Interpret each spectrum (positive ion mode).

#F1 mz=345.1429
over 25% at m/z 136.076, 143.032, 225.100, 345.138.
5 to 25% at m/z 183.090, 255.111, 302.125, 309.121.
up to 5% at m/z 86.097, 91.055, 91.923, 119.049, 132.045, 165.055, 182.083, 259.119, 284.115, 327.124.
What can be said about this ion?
Neutral losses: 2 H2O to 309.121, C6H10O5 to 183.090. Candidate ion formulas, none certain: C16H22N2NaO5+ (93% of fragment height). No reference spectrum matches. tR 2.6 min.

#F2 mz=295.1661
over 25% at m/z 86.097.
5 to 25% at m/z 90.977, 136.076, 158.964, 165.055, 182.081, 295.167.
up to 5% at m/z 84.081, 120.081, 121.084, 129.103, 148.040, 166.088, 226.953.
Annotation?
Tentatively H-Leu-Tyr-OH, CC(C)CC(N)C(=O)NC(Cc1ccc(O)cc1)C(=O)O or a related isomer (C15H22N2O4, [M+H]+). tR 2.8 min.
Assigned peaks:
- 86.097 C5H12N+
- 136.076 C8H10NO+ (loss of C7H13NO3)
- 165.055 C9H9O3+ (loss of C6H14N2O)
- 182.081 C9H12NO3+ (loss of C6H11NO)
- 295.167 precursor
Possible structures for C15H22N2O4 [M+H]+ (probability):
- H-Leu-Tyr-OH, CC(C)CC(N)C(=O)NC(Cc1ccc(O)cc1)C(=O)O 0.64
- Ile-Tyr, CCC(C)C(N)C(=O)NC(Cc1ccc(O)cc1)C(=O)O 0.11
- not listed 0.25

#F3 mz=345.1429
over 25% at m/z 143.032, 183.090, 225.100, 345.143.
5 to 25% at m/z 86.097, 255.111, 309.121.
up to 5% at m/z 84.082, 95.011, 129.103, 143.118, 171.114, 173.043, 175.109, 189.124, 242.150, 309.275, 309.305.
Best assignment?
Ion C16H22N2NaO5+, likely [M+Na]+ of C16H22N2O5; structure open. tR 2.9 min.
Assigned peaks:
- 86.097 C5H12N+
- 129.103 C6H13N2O+
- 143.032 C4H8NaO4+
- 143.118 C7H15N2O+
- 173.043 C5H10NaO5+ (loss of C11H12N2)
- 183.090 C10H12N2Na+ (loss of C6H10O5)
- 225.100 C12H14N2NaO+ (loss of C4H8O4)
- 255.111 C13H16N2NaO2+ (loss of C3H6O3)
- 345.143 precursor
Possible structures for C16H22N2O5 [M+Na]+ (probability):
- O=CC(NCCc1c[nH]c2ccccc12)C(O)C(O)C(O)CO (in silico) 0.14
- not listed 0.86

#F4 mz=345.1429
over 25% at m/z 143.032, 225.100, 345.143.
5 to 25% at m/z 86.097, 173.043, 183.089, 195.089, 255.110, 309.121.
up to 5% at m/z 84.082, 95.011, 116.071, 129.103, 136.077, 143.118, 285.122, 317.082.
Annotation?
Ion C16H22N2NaO5+, likely [M+Na]+ of C16H22N2O5; structure open. tR 2.9 min.
Assigned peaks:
- 86.097 C5H12N+
- 116.071 C5H10NO2+
- 129.103 C6H13N2O+
- 143.032 C4H8NaO4+
- 173.043 C5H10NaO5+ (loss of C11H12N2)
- 183.089 C10H12N2Na+ (loss of C6H10O5)
- 195.089 C11H12N2Na+ (loss of C5H10O5)
- 225.100 C12H14N2NaO+ (loss of C4H8O4)
- 255.110 C13H16N2NaO2+ (loss of C3H6O3)
- 345.143 precursor
Possible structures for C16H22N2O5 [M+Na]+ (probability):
- O=CC(NCCc1c[nH]c2ccccc12)C(O)C(O)C(O)CO (in silico) 0.14
- not listed 0.86

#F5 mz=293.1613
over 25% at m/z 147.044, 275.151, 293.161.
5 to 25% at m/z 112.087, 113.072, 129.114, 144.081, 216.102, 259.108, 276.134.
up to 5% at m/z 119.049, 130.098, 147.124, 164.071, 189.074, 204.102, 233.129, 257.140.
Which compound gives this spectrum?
Tentatively N=C(N)NCC(O)CCNC(=O)C=Cc1ccc(O)cc1 or a related isomer (C14H20N4O3, [M+H]+). tR 3.0 min.
Assigned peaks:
- 112.087 C5H10N3+ (loss of C9H11NO3)
- 113.072 C5H9N2O+ (loss of C9H12N2O2)
- 129.114 C5H13N4+ (loss of C9H8O3)
- 130.098 C5H12N3O+ (loss of C9H9NO2)
- 144.081 C10H10N+ (loss of C4H11N3O3)
- 147.044 C9H7O2+ (loss of C5H14N4O)
- 216.102 C13H14NO2+ (loss of CH7N3O)
- 275.151 C14H19N4O2+ (loss of H2O)
- 276.134 C14H18N3O3+ (loss of NH3)
- 293.161 precursor
Possible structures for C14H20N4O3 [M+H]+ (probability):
- N=C(N)NCC(O)CCNC(=O)C=Cc1ccc(O)cc1 0.34
- NC(N)=NCCC(O)CNC(=O)C=Cc1ccc(O)cc1 0.16
- not listed 0.50

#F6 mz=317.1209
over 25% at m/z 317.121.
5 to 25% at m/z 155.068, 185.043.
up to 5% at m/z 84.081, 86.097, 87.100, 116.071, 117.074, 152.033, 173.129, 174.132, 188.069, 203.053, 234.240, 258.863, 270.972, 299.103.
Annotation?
Neutral losses: C6H10O5 to 155.068. Fragments with one fitting formula: 116.071 C5H10NO2+, 86.097 C5H12N+, 84.081 C5H10N+. No confident formula. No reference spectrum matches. tR 3.0 min.

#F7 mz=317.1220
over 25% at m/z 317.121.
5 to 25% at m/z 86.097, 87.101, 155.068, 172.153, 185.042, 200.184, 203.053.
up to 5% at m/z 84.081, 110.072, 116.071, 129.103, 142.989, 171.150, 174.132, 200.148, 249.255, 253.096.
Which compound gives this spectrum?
Neutral losses: C6H10O5 to 155.068. Fragments with one fitting formula: 129.103 C6H13N2O+, 116.071 C5H10NO2+, 110.072 C5H8N3+, 86.097 C5H12N+, 84.081 C5H10N+. No confident formula. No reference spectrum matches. tR 3.1 min.

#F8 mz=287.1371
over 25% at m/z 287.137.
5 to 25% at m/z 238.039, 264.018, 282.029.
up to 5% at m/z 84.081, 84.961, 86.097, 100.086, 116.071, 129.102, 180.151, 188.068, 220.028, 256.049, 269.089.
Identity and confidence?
Composition C14H20N2NaO3+; not identified further. Another ion of the same compound would help confirm this. tR 3.2 min.

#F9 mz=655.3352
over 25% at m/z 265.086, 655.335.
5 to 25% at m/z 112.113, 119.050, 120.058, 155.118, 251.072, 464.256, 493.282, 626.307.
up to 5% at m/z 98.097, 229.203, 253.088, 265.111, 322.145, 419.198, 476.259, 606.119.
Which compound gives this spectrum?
Ion C34H47N4O9+, likely [M+H]+ of C34H46N4O9; structure open. tR 3.2 min.
Assigned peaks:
- 98.097 C6H12N+
- 112.113 C7H14N+
- 119.050 C8H7O+
- 120.058 C8H8O+•
- 155.118 C8H15N2O+
- 229.203 C11H25N4O+
- 251.072 C16H11O3+
- 265.086 C17H13O3+
- 322.145 C20H20NO3+
- 419.198 C25H27N2O4+
- 464.256 C27H34N3O4+ (loss of C7H13NO5)
- 626.307 C33H44N3O9+ (loss of CH3N)
- 655.335 precursor

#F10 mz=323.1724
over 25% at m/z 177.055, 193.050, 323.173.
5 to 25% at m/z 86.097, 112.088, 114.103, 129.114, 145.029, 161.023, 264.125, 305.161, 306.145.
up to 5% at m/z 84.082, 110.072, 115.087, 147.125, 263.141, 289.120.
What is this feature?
Ion C15H23N4O4+, likely [M+H]+ of C15H22N4O4; structure open. tR 3.3 min.
Assigned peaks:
- 84.082 C5H10N+
- 86.097 C5H12N+
- 112.088 C5H10N3+
- 114.103 C5H12N3+
- 115.087 C5H11N2O+
- 129.114 C5H13N4+ (loss of C10H10O4)
- 145.029 C9H5O2+ (loss of C6H18N4O2)
- 147.125 C5H15N4O+ (loss of C10H8O3)
- 161.023 C9H5O3+ (loss of C6H18N4O)
- 177.055 C10H9O3+ (loss of C5H14N4O)
- 193.050 C10H9O4+ (loss of C5H14N4)
- 263.141 C14H19N2O3+ (loss of CH4N2O)
- 264.125 C14H18NO4+ (loss of CH5N3)
- 305.161 C15H21N4O3+ (loss of H2O)
- 306.145 C15H20N3O4+ (loss of NH3)
- 323.173 precursor

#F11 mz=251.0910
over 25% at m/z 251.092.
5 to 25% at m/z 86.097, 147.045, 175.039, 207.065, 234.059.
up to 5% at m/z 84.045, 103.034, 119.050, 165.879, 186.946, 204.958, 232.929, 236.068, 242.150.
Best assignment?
Neutral losses: C5H8O4 to 119.050. Fragments with one fitting formula: 86.097 C5H12N+. No confident formula. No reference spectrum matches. tR 3.6 min.

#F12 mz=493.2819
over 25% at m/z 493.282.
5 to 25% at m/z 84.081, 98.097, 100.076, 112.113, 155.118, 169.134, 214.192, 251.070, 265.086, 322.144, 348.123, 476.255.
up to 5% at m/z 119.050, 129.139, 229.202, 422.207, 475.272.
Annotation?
Tentatively O=C1C2c3cc(ccc3OC2c2ccc(O)cc2)C2CC(O)=NCCCN1CCCCNCCCN2 or a related isomer (C28H36N4O4, [M+H]+). tR 3.6 min.
Assigned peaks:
- 84.081 C5H10N+
- 98.097 C6H12N+
- 100.076 C5H10NO+
- 112.113 C7H14N+
- 119.050 C8H7O+
- 129.139 C7H17N2+
- 155.118 C8H15N2O+
- 169.134 C9H17N2O+
- 214.192 C11H24N3O+
- 229.202 C11H25N4O+
- 251.070 C16H11O3+
- 265.086 C17H13O3+
- 322.144 C20H20NO3+ (loss of C8H17N3O)
- 475.272 C28H35N4O3+ (loss of H2O)
- 476.255 C28H34N3O4+ (loss of NH3)
- 493.282 precursor
Possible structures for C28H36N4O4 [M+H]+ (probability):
- O=C1C2c3cc(ccc3OC2c2ccc(O)cc2)C2CC(O)=NCCCN1CCCCNCCCN2 0.28
- O=C1CC2NCCCNCCCCN(CCCN1)C(=O)C=Cc1ccc(O)c(c1)Oc1ccc2cc1 0.17
- O=C1CC2NCCCCNCCCN(CCCN1)C(=O)C1c3cc2ccc3OC1c1ccc(O)cc1 0.05
- O=C1CC2NCCCNCCCCN(CCCN1)C(=O)C1c3c(cccc32)OC1c1ccc(O)cc1 0.04
- not listed 0.46

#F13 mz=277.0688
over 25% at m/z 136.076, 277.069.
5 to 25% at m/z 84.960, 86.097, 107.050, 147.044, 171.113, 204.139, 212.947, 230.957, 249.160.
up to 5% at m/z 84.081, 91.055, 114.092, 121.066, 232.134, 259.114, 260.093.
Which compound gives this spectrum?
Fragments with one fitting formula: 107.050 C7H7O+, 91.055 C7H7+, 86.097 C5H12N+. No confident formula. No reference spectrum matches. tR 3.6 min.

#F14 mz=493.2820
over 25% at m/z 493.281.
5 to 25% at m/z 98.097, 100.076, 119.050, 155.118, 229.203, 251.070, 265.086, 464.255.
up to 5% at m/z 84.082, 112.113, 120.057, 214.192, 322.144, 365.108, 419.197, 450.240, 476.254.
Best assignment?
Tentatively O=C1C2c3cc(ccc3OC2c2ccc(O)cc2)C2CC(O)=NCCCN1CCCCNCCCN2 or a related isomer (C28H36N4O4, [M+H]+). tR 3.7 min.
Assigned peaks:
- 84.082 C5H10N+
- 98.097 C6H12N+
- 100.076 C5H10NO+
- 112.113 C7H14N+
- 119.050 C8H7O+
- 120.057 C8H8O+•
- 155.118 C8H15N2O+
- 214.192 C11H24N3O+
- 229.203 C11H25N4O+
- 251.070 C16H11O3+
- 265.086 C17H13O3+
- 419.197 C25H27N2O4+ (loss of C3H10N2)
- 450.240 C26H32N3O4+ (loss of C2H5N)
- 464.255 C27H34N3O4+ (loss of CH3N)
- 476.254 C28H34N3O4+ (loss of NH3)
- 493.281 precursor
Possible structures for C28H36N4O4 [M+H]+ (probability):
- O=C1C2c3cc(ccc3OC2c2ccc(O)cc2)C2CC(O)=NCCCN1CCCCNCCCN2 0.35
- O=C1CC2NCCCNCCCCN(CCCN1)C(=O)C=Cc1ccc(O)c(c1)Oc1ccc2cc1 0.12
- O=C1CC2NCCCNCCCCN(CCCN1)C(=O)C1c3c(cccc32)OC1c1ccc(O)cc1 0.11
- O=C1CC2NCCCCNCCCN(CCCN1)C(=O)C1c3cc2ccc3OC1c1ccc(O)cc1 0.06
- not listed 0.36

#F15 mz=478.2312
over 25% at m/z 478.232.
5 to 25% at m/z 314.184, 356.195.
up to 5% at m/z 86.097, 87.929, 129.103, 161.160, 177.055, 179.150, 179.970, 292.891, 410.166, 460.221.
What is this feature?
Ion C25H33N3NaO5+, likely [M+Na]+ of C25H33N3O5; structure open. tR 3.7 min.
Assigned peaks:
- 86.097 C5H12N+
- 129.103 C6H13N2O+
- 177.055 C10H9O3+
- 314.184 C16H25N3NaO2+ (loss of C9H8O3)
- 356.195 C18H27N3NaO3+ (loss of C7H6O2)
- 478.232 precursor

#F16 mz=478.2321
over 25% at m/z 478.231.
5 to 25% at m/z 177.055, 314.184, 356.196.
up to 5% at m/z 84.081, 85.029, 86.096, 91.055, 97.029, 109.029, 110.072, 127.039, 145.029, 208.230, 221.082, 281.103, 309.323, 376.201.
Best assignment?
Composition C25H33N3NaO5+; not identified further. This scan alone may not settle the call. tR 3.8 min.
Assigned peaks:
- 84.081 C5H10N+
- 85.029 C4H5O2+
- 86.096 C5H12N+
- 91.055 C7H7+
- 97.029 C5H5O2+
- 109.029 C6H5O2+
- 110.072 C5H8N3+
- 127.039 C6H7O3+
- 145.029 C9H5O2+
- 177.055 C10H9O3+
- 221.082 C12H13O4+
- 281.103 C15H16NNaO3+•
- 314.184 C16H25N3NaO2+ (loss of C9H8O3)
- 356.196 C18H27N3NaO3+ (loss of C7H6O2)
- 376.201 C21H27N3NaO2+ (loss of C4H6O3)
- 478.231 precursor

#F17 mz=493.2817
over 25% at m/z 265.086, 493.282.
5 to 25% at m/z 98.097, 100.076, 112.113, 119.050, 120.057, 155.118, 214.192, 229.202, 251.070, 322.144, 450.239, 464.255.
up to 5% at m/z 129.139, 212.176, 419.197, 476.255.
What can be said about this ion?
Tentatively O=C1C2c3cc(ccc3OC2c2ccc(O)cc2)C2CC(O)=NCCCN1CCCCNCCCN2 or a related isomer (C28H36N4O4, [M+H]+). tR 3.8 min.
Assigned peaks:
- 98.097 C6H12N+
- 100.076 C5H10NO+
- 112.113 C7H14N+
- 119.050 C8H7O+
- 120.057 C8H8O+•
- 129.139 C7H17N2+
- 155.118 C8H15N2O+
- 212.176 C11H22N3O+
- 214.192 C11H24N3O+
- 229.202 C11H25N4O+
- 251.070 C16H11O3+
- 265.086 C17H13O3+
- 322.144 C20H20NO3+ (loss of C8H17N3O)
- 419.197 C25H27N2O4+ (loss of C3H10N2)
- 450.239 C26H32N3O4+ (loss of C2H5N)
- 464.255 C27H34N3O4+ (loss of CH3N)
- 476.255 C28H34N3O4+ (loss of NH3)
- 493.282 precursor
Possible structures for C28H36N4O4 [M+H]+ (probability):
- O=C1C2c3cc(ccc3OC2c2ccc(O)cc2)C2CC(O)=NCCCN1CCCCNCCCN2 0.35
- O=C1CC2NCCCNCCCCN(CCCN1)C(=O)C=Cc1ccc(O)c(c1)Oc1ccc2cc1 0.12
- O=C1CC2NCCCNCCCCN(CCCN1)C(=O)C1c3c(cccc32)OC1c1ccc(O)cc1 0.11
- O=C1CC2NCCCCNCCCN(CCCN1)C(=O)C1c3cc2ccc3OC1c1ccc(O)cc1 0.06
- not listed 0.36

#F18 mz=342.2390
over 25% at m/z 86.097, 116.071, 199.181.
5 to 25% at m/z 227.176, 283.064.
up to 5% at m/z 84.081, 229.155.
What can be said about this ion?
Tentatively Ile-Ile-Pro, CCC(C)C(N)C(=O)NC(C(=O)N1CCCC1C(=O)O)C(C)CC or a related isomer (C17H31N3O4, [M+H]+). tR 3.8 min.
Assigned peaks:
- 86.097 C5H12N+
- 116.071 C5H10NO2+
- 199.181 C11H23N2O+ (loss of C6H9NO3)
- 227.176 C12H23N2O2+ (loss of C5H9NO2)
Possible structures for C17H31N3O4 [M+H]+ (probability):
- Ile-Ile-Pro, CCC(C)C(N)C(=O)NC(C(=O)N1CCCC1C(=O)O)C(C)CC 0.25
- Ile-Leu-Pro, CCC(C)C(N)C(=O)NC(CC(C)C)C(=O)N1CCCC1C(=O)O 0.08
- Leu-Ile-Pro, CCC(C)C(NC(=O)C(N)CC(C)C)C(=O)N1CCCC1C(=O)O 0.05
- Leu-Leu-Pro, CC(C)CC(N)C(=O)NC(CC(C)C)C(=O)N1CCCC1C(=O)O 0.05
- not listed 0.57

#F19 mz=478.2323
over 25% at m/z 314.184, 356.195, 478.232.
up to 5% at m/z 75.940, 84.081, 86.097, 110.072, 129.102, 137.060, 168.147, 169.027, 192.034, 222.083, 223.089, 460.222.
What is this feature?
Ion C25H33N3NaO5+, likely [M+Na]+ of C25H33N3O5; structure open. tR 3.9 min.
Assigned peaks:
- 137.060 C8H9O2+
- 314.184 C16H25N3NaO2+ (loss of C9H8O3)
- 356.195 C18H27N3NaO3+ (loss of C7H6O2)
- 460.222 C25H31N3NaO4+ (loss of H2O)
- 478.232 precursor

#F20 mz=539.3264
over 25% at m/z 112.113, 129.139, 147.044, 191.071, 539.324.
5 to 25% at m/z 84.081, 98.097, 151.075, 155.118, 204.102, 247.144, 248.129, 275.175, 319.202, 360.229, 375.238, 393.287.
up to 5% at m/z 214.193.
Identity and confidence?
Ion C30H43N4O5+, likely [M+H]+ of C30H42N4O5; structure open. tR 3.9 min.
Assigned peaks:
- 84.081 C5H10N+
- 98.097 C6H12N+
- 112.113 C7H14N+
- 129.139 C7H17N2+
- 147.044 C9H7O2+
- 151.075 C9H11O2+
- 155.118 C8H15N2O+
- 191.071 C11H11O3+
- 204.102 C12H14NO2+
- 214.193 C11H24N3O+
- 247.144 C14H19N2O2+
- 248.129 C14H18NO3+
- 275.175 C16H23N2O2+
- 319.202 C18H27N2O3+
- 360.229 C20H30N3O3+ (loss of C10H13NO2)
- 393.287 C21H37N4O3+ (loss of C9H6O2)
- 539.324 precursor
Possible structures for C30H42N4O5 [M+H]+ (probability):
- COc1ccc(C=CC(=O)N2CCCCNCCCNC(c3ccc(O)cc3)CC(=O)NCCC2)cc1OC (in silico) 0.11
- not listed 0.89

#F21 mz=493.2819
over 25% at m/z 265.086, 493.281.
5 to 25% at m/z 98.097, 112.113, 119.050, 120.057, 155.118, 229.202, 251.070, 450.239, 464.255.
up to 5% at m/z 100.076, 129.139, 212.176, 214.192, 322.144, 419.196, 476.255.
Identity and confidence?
Tentatively O=C1C2c3cc(ccc3OC2c2ccc(O)cc2)C2CC(O)=NCCCN1CCCCNCCCN2 or a related isomer (C28H36N4O4, [M+H]+). tR 3.9 min.
Assigned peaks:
- 98.097 C6H12N+
- 100.076 C5H10NO+
- 112.113 C7H14N+
- 119.050 C8H7O+
- 120.057 C8H8O+•
- 129.139 C7H17N2+
- 155.118 C8H15N2O+
- 212.176 C11H22N3O+
- 214.192 C11H24N3O+
- 229.202 C11H25N4O+
- 251.070 C16H11O3+
- 265.086 C17H13O3+
- 322.144 C20H20NO3+ (loss of C8H17N3O)
- 419.196 C25H27N2O4+ (loss of C3H10N2)
- 450.239 C26H32N3O4+ (loss of C2H5N)
- 464.255 C27H34N3O4+ (loss of CH3N)
- 476.255 C28H34N3O4+ (loss of NH3)
- 493.281 precursor
Possible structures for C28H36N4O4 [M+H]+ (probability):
- O=C1C2c3cc(ccc3OC2c2ccc(O)cc2)C2CC(O)=NCCCN1CCCCNCCCN2 0.35
- O=C1CC2NCCCNCCCCN(CCCN1)C(=O)C=Cc1ccc(O)c(c1)Oc1ccc2cc1 0.12
- O=C1CC2NCCCNCCCCN(CCCN1)C(=O)C1c3c(cccc32)OC1c1ccc(O)cc1 0.11
- O=C1CC2NCCCCNCCCN(CCCN1)C(=O)C1c3cc2ccc3OC1c1ccc(O)cc1 0.06
- not listed 0.36

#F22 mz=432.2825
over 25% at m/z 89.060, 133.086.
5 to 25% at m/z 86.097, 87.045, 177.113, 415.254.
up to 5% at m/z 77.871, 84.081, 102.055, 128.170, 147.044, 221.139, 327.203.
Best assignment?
Likely Nonaethylene glycol, OCCOCCOCCOCCOCCOCCOCCOCCOCCO (C18H38O10, [M+NH4]+). tR 3.9 min.
Assigned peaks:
- 87.045 C4H7O2+
- 89.060 C4H9O2+
- 133.086 C6H13O3+
- 177.113 C8H17O4+
- 415.254 C18H39O10+ (loss of NH3)
Possible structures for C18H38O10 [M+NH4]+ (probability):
- Nonaethylene glycol, OCCOCCOCCOCCOCCOCCOCCOCCOCCO 0.88
- not listed 0.12

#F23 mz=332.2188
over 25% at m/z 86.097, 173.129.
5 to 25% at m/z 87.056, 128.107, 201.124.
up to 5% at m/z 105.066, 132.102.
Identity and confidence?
Tentatively Ser-Ile-Leu, CCC(C)C(NC(=O)C(N)CO)C(=O)NC(CC(C)C)C(=O)O or a related isomer (C15H29N3O5, [M+H]+). Class: Carboxylic acids and derivatives. tR 3.9 min.
Assigned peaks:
- 86.097 C5H12N+
- 87.056 C3H7N2O+
- 128.107 C7H14NO+
- 173.129 C8H17N2O2+ (loss of C7H13NO3)
- 201.124 C9H17N2O3+ (loss of C6H13NO2)
Possible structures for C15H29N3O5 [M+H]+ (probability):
- Ser-Ile-Ile, CCC(C)C(NC(=O)C(NC(=O)C(N)CO)C(C)CC)C(=O)O 0.16
- Ser-Ile-Leu, CCC(C)C(NC(=O)C(N)CO)C(=O)NC(CC(C)C)C(=O)O 0.10
- Ser-Leu-Leu, CC(C)CC(NC(=O)C(CC(C)C)NC(=O)C(N)CO)C(=O)O 0.04
- Ser-Leu-Ile, CCC(C)C(NC(=O)C(CC(C)C)NC(=O)C(N)CO)C(=O)O 0.04
- not listed 0.66

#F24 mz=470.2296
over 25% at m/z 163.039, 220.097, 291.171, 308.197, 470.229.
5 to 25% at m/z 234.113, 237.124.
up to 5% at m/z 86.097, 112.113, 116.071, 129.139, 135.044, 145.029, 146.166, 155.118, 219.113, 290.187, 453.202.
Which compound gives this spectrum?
Tentatively NCCCN(CCCCNC(=O)C=Cc1ccc(O)c(O)c1)C(=O)C=Cc1ccc(O)c(O)c1 or a related isomer (C25H31N3O6, [M+H]+). tR 4.0 min.
Assigned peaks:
- 163.039 C9H7O3+
- 219.113 C12H15N2O2+
- 220.097 C12H14NO3+
- 234.113 C13H16NO3+
- 237.124 C12H17N2O3+
- 290.187 C16H24N3O2+ (loss of C9H8O4)
- 291.171 C16H23N2O3+ (loss of C9H9NO3)
- 308.197 C16H26N3O3+ (loss of C9H6O3)
- 470.229 precursor
Possible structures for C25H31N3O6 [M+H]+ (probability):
- Di-caffeoyl-spermidine, O=C(C=Cc1ccc(O)c(O)c1)NCCCCNCCCNC(=O)C=Cc1ccc(O)c(O)c1 0.30
- NCCCCN(CCCNC(=O)C=Cc1ccc(O)c(O)c1)C(=O)C=Cc1ccc(O)c(O)c1 0.11
- NCCCN(CCCCNC(=O)C=Cc1ccc(O)c(O)c1)C(=O)C=Cc1ccc(O)c(O)c1 0.06
- not listed 0.53

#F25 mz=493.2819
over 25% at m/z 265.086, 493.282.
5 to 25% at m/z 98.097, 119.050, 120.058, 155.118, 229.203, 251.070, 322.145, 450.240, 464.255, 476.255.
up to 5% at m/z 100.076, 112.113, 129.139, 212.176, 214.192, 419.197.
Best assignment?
Tentatively O=C1C2c3cc(ccc3OC2c2ccc(O)cc2)C2CC(O)=NCCCN1CCCCNCCCN2 or a related isomer (C28H36N4O4, [M+H]+). tR 4.1 min.
Assigned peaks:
- 98.097 C6H12N+
- 100.076 C5H10NO+
- 112.113 C7H14N+
- 119.050 C8H7O+
- 120.058 C8H8O+•
- 129.139 C7H17N2+
- 155.118 C8H15N2O+
- 212.176 C11H22N3O+
- 214.192 C11H24N3O+
- 229.203 C11H25N4O+
- 251.070 C16H11O3+
- 265.086 C17H13O3+
- 322.145 C20H20NO3+ (loss of C8H17N3O)
- 419.197 C25H27N2O4+ (loss of C3H10N2)
- 450.240 C26H32N3O4+ (loss of C2H5N)
- 464.255 C27H34N3O4+ (loss of CH3N)
- 476.255 C28H34N3O4+ (loss of NH3)
- 493.282 precursor
Possible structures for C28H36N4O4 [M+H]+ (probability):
- O=C1C2c3cc(ccc3OC2c2ccc(O)cc2)C2CC(O)=NCCCN1CCCCNCCCN2 0.35
- O=C1CC2NCCCNCCCCN(CCCN1)C(=O)C=Cc1ccc(O)c(c1)Oc1ccc2cc1 0.12
- O=C1CC2NCCCNCCCCN(CCCN1)C(=O)C1c3c(cccc32)OC1c1ccc(O)cc1 0.11
- O=C1CC2NCCCCNCCCN(CCCN1)C(=O)C1c3cc2ccc3OC1c1ccc(O)cc1 0.06
- not listed 0.36

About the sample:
Source: Mus musculus
Mass spectrometer: Q Exactive
Health: healthy
Method: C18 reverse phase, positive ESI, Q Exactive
Material: feces
Extract: methanol-water (4:1)
Study: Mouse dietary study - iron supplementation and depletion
Keywords: Dietary study, iron, metals
MassIVE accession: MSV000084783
